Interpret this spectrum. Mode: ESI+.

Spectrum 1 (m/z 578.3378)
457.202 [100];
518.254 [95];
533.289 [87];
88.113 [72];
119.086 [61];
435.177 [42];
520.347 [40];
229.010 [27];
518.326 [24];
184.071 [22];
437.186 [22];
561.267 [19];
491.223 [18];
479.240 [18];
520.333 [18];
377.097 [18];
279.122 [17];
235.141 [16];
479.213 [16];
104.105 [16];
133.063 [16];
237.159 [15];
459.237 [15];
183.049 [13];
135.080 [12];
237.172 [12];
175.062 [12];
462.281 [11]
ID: By mass alone: 119.086 C9H11+, 88.113 C5H14N+. Retention time: 104 s.

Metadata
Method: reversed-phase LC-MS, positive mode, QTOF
Run type: pooled QC
Project: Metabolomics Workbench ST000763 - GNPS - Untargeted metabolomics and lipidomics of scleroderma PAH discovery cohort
